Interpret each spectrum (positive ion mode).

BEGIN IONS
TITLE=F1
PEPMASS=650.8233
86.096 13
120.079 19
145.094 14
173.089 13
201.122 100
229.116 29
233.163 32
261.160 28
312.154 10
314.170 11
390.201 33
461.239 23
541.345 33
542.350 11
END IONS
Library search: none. No formula scored well. Fragments with one fitting formula: 145.094 C6H13N2O2+, 120.079 C8H10N+, 86.096 C5H12N+. Possible markers: 120.079 (phenylalanine immonium). RT 3.3 min.

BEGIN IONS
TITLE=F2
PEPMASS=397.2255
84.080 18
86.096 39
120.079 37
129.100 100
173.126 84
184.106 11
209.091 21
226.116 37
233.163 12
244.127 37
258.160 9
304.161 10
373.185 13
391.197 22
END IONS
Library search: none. No formula scored well. Fragments with one fitting formula: 86.096 C5H12N+, 84.080 C5H10N+. Possible markers: 86.096 (leucine or isoleucine immonium), 84.080 (lysine or pipecolate immonium). RT 3.3 min.

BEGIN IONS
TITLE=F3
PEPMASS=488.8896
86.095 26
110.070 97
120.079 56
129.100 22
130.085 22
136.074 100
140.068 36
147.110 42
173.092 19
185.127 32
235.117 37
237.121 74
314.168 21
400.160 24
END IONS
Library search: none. No formula scored well. Fragments with one fitting formula: 120.079 C8H10N+, 86.095 C5H12N+. Possible markers: 120.079 (phenylalanine immonium), 86.095 (leucine or isoleucine immonium). RT 3.3 min.

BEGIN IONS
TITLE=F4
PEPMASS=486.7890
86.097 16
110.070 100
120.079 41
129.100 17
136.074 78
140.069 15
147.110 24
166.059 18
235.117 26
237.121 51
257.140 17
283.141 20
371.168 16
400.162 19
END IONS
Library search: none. No formula scored well. Fragments with one fitting formula: 147.110 C6H15N2O2+, 86.097 C5H12N+. Possible markers: 86.097 (leucine or isoleucine immonium). RT 3.3 min.

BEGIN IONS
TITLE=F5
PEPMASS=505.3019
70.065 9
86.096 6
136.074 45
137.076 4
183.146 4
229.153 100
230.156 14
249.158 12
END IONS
[M+H]+ of C26H40N4O6; a weak lead is CCC(C)C(NC(=O)C1CCCN1C(=O)C(NC(=O)C(N)Cc1ccc(O)cc1)C(C)CC)C(=O)O or something close to it. RT 3.4 min.
Peak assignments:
  70.065 C4H8N+
  86.096 C5H12N+
  136.074 C8H10NO+
  183.146 C10H19N2O+
  229.153 C11H21N2O3+
  249.158 C14H21N2O2+

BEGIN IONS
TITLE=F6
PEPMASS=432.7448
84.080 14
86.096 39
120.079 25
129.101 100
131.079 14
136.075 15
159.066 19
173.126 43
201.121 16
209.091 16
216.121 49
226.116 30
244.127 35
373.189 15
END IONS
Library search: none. No formula scored well. Fragments with one fitting formula: 131.079 C5H11N2O2+, 86.096 C5H12N+, 84.080 C5H10N+. Possible markers: 86.096 (leucine or isoleucine immonium). RT 3.4 min.

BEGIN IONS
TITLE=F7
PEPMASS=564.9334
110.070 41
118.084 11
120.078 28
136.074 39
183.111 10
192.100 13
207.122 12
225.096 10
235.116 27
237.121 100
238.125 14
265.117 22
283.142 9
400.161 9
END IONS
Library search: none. No formula scored well. RT 3.4 min.

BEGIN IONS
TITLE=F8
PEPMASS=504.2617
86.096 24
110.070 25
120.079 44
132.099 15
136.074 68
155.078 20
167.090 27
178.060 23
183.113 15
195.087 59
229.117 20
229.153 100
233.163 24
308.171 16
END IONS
Best ion formula, uncertain: C24H42NO8S+. This spectrum alone may not be enough to confirm it. RT 3.4 min.
Peak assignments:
  167.090 C6H15O5+

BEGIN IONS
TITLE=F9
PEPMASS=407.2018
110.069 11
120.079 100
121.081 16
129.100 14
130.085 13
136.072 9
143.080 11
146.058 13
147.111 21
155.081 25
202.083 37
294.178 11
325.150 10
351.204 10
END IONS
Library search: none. No formula scored well. Fragments with one fitting formula: 147.111 C6H15N2O2+, 120.079 C8H10N+. Possible markers: 120.079 (phenylalanine immonium). RT 3.4 min.

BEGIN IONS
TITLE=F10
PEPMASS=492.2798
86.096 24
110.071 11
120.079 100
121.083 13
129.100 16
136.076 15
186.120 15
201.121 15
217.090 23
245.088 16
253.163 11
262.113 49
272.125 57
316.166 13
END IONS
C24H38N5O6+; most likely C24H37N5O6 as [M+H]+. No structure assigned. Likely class: Polypeptides. RT 3.5 min.
Peak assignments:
  86.096 C5H12N+
  110.071 C5H8N3+
  120.079 C8H10N+
  201.121 C9H17N2O3+
  217.090 C7H13N4O4+
  262.113 C8H16N5O5+
  272.125 C16H18NO3+
  316.166 C22H22NO+
Ranked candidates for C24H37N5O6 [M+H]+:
  CCC(C)C(NC(=O)C(NC(=O)C(CC(N)=O)NC(=O)C(N)Cc1ccccc1)C(C)C)C(=O)O (in silico) (0.09)
  CC(C)CC(NC(=O)C(NC(=O)C(CC(N)=O)NC(=O)C(N)Cc1ccccc1)C(C)C)C(=O)O (in silico) (0.07)
  not listed (0.84)

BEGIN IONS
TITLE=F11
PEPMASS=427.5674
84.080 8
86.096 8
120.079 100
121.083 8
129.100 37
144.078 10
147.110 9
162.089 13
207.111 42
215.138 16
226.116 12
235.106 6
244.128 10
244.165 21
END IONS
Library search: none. No formula scored well. Fragments with one fitting formula: 147.110 C6H15N2O2+, 120.079 C8H10N+, 86.096 C5H12N+, 84.080 C5H10N+. Possible markers: 120.079 (phenylalanine immonium). RT 3.5 min.

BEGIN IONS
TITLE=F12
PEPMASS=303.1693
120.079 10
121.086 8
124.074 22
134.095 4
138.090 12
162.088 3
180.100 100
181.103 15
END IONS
Best ion formula, uncertain: C17H23N2O3+. RT 3.5 min.
Peak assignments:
  120.079 C8H10N+
  124.074 C7H10NO+
  138.090 C8H12NO+
  180.100 C10H14NO2+

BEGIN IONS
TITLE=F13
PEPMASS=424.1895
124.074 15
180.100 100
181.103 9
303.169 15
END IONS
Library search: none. Formula candidates: C20H30N3O5S+ (95% of fragment height). RT 3.5 min.

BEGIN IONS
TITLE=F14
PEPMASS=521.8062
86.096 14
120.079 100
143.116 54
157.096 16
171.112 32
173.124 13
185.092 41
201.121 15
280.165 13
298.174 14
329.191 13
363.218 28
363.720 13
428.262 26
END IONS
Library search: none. No formula scored well. Fragments with one fitting formula: 86.096 C5H12N+. RT 3.6 min.

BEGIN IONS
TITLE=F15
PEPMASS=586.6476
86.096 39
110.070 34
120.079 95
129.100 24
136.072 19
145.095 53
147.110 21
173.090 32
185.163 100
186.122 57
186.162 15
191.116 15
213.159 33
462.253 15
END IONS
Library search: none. No formula scored well. Fragments with one fitting formula: 147.110 C6H15N2O2+, 145.095 C6H13N2O2+, 86.096 C5H12N+. Possible markers: 86.096 (leucine or isoleucine immonium). RT 3.6 min.

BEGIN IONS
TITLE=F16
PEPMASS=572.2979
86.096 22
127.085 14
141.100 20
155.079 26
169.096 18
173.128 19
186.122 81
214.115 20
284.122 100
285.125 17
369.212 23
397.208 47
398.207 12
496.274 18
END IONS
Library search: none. No formula scored well. Fragments with one fitting formula: 86.096 C5H12N+. Possible markers: 86.096 (leucine or isoleucine immonium). RT 3.6 min.

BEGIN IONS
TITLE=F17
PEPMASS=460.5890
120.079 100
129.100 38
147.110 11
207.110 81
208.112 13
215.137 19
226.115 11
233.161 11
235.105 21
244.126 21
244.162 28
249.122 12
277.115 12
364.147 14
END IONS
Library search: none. No formula scored well. Fragments with one fitting formula: 147.110 C6H15N2O2+. RT 3.7 min.

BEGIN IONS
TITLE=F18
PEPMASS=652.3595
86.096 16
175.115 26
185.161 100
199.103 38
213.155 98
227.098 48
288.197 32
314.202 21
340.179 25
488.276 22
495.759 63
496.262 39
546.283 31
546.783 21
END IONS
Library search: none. No formula scored well. Fragments with one fitting formula: 86.096 C5H12N+. Possible markers: 86.096 (leucine or isoleucine immonium). RT 3.7 min.

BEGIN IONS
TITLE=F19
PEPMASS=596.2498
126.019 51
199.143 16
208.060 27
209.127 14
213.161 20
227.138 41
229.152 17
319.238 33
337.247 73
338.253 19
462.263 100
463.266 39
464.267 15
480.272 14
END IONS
[M+H]+ of C26H45NO10S2; a weak lead is 3-Sulfocholyltaurine, CC(CCC(=O)NCCS(=O)(=O)O)C1CCC2C3C(O)CC4CC(OS(=O)(=O)O)CCC4(C)C3CC(O)C12C or something close to it. Likely class: Steroids and steroid derivatives. RT 3.7 min.
Peak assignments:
  208.060 C7H14NO4S+
  213.161 C16H21+
  319.238 C24H31+
  337.247 C24H33O+
  338.253 C16H36NO6+
  480.272 C22H42NO10+
Ranked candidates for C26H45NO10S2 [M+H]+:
  3-Sulfocholyltaurine, CC(CCC(=O)NCCS(=O)(=O)O)C1CCC2C3C(O)CC4CC(OS(=O)(=O)O)CCC4(C)C3CC(O)C12C (0.40)
  CC(CCC(=O)NCCS(=O)(=O)O)C1CCC2C3C(OS(=O)(=O)O)CC4CC(O)CCC4(C)C3CC(O)C12C (0.13)
  CC(CCC(=O)NCCS(=O)(=O)O)C1CCC2C3C(OS(=O)(=O)O)C(O)C4CC(O)CCC4(C)C3CCC12C (0.06)
  not listed (0.41)

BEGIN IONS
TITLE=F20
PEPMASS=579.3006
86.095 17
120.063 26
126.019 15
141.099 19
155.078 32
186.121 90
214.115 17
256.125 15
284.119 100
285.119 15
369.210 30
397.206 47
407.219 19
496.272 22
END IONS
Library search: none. No formula scored well. Fragments with one fitting formula: 120.063 C4H10NO3+, 86.095 C5H12N+. Possible markers: 86.095 (leucine or isoleucine immonium). RT 3.8 min.

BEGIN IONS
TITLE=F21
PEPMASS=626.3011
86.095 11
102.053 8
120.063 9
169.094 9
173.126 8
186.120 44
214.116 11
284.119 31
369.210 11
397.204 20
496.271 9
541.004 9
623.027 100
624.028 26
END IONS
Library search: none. No formula scored well. Fragments with one fitting formula: 120.063 C4H10NO3+, 102.053 C4H8NO2+, 86.095 C5H12N+. RT 3.8 min.

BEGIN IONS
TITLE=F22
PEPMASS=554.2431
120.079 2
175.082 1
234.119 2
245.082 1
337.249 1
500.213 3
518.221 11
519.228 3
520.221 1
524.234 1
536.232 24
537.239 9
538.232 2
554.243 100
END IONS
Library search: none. Formula candidates: C27H37N3NaO8+ (86% of fragment height). Mass differences fit H2O to 536.232, 2 H2O to 518.221. RT 4.0 min.

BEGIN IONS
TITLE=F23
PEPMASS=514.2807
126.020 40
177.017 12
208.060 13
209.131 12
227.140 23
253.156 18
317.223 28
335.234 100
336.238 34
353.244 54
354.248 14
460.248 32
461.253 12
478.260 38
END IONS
[M+H]+ of C26H43NO7S; best candidate, uncertain: 7-oxo-taurodeoxycholate, CC(CCC(=O)NCCS(=O)(=O)O)C1CCC2C3C(=O)CC4CC(O)CCC4(C)C3CC(O)C12C. Likely class: Steroids and steroid derivatives. RT 4.1 min.
Peak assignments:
  126.020 C2H8NO3S+
  177.017 C9H5O4+
  208.060 C10H10NO4+
  209.131 C16H17+
  227.140 C16H19O+
  253.156 C18H21O+
  317.223 C24H29+
  460.248 C26H38NO4S+ (3 H2O lost)
  478.260 C26H40NO5S+ (2 H2O lost)
Ranked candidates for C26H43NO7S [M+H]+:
  7-oxo-taurodeoxycholate, CC(CCC(=O)NCCS(=O)(=O)O)C1CCC2C3C(=O)CC4CC(O)CCC4(C)C3CC(O)C12C (0.70)
  not listed (0.30)

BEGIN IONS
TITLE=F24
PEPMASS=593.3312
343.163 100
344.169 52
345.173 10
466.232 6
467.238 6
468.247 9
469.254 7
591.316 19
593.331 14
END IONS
C33H45N4O6+; most likely C33H44N4O6 as [M+H]+. No structure assigned. Likely class: Tetrapyrroles and derivatives. RT 4.1 min.
Peak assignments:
  467.238 C28H35O6+
  469.254 C28H37O6+
  593.331 precursor
Ranked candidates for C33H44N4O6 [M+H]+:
  CCC1=C(C)C(=O)NC1CC1=NC(=Cc2[nH]c(CC3NC(=O)C(CC)C3C)c(C)c2CCC(=O)O)C(CCC(=O)O)=C1C (in silico) (0.12)
  CCC=C(C)C(Cc1[nH]c(C=C2N=C(CC3NC(=O)C(C)=C3CC)C(C)=C2CCC(=O)O)c(CCC(=O)O)c1C)NC=O (0.04)
  not listed (0.84)

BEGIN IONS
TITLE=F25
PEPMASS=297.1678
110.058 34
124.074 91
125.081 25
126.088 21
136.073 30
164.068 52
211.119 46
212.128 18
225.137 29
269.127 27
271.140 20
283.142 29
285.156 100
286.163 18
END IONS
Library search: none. No formula scored well. RT 4.1 min.

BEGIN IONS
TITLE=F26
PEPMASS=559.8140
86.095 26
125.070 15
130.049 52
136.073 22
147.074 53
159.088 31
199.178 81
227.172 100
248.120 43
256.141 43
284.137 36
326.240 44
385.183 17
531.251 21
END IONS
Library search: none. No formula scored well. Fragments with one fitting formula: 147.074 C5H11N2O3+, 130.049 C5H8NO3+, 86.095 C5H12N+. Possible markers: 86.095 (leucine or isoleucine immonium). RT 4.1 min.

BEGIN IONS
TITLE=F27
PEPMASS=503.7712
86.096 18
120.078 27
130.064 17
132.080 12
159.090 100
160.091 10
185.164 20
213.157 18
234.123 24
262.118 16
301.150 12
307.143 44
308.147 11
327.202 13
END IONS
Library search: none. No formula scored well. Fragments with one fitting formula: 159.090 C10H11N2+, 132.080 C9H10N+, 130.064 C9H8N+, 86.096 C5H12N+. Possible markers: 159.090 (tryptophan immonium), 130.064 (indole methylene), 86.096 (leucine or isoleucine immonium). RT 4.3 min.

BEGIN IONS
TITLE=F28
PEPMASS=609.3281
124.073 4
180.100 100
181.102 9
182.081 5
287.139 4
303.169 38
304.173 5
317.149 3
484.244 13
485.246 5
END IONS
C33H45N4O7+; most likely C33H44N4O7 as [M+H]+. No structure assigned. Likely class: Tetrapyrroles and derivatives. RT 4.5 min.
Peak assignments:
  180.100 C10H14NO2+
  182.081 C9H12NO3+
  484.244 C31H34NO4+
Ranked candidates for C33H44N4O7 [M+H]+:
  CCC1=C(C)C(Cc2[nH]c(Cc3[nH]c(CC4NC(=O)C(C)=C4CCO)c(C)c3CCC(=O)O)c(CCC(=O)O)c2C)NC1=O (0.30)
  CC=C1C(=O)NC(Cc2[nH]c(Cc3[nH]c(=CC4NC(=O)C(C)C4CC)c(=CO)c3CCC(=O)O)c(CCC(=O)O)c2C)C1C (0.04)
  CCC1C(=O)NC(Cc2[nH]c(Cc3[nH]c(C=C4NC(=O)C(C)C4CC)c(C)c3CCC(=O)O)c(CCC(=O)O)c2C)C1=CO (0.04)
  not listed (0.62)

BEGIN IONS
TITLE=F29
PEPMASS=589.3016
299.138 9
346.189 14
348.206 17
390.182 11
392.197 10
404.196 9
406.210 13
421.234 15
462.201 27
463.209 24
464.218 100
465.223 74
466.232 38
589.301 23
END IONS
C33H41N4O6+; most likely C33H40N4O6 as [M+H]+. No structure assigned. Likely class: Tetrapyrroles and derivatives. RT 4.6 min.
Peak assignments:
  346.189 C22H24N3O+
  348.206 C22H26N3O+
  392.197 C28H26NO+
  463.209 C28H31O6+
  464.218 C31H30NO3+
  465.223 C28H33O6+
  589.301 precursor
Ranked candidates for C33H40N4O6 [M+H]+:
  CC=C1C(=CC2=NC(=Cc3[nH]c(CC4NC(=O)C(CC)=C4C)c(C)c3CCC(=O)O)C(CCC(=O)O)=C2C)NC(=O)C1C (in silico) (0.13)
  not listed (0.87)

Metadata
Organism: Mus musculus
Acquired on: impact
Sample: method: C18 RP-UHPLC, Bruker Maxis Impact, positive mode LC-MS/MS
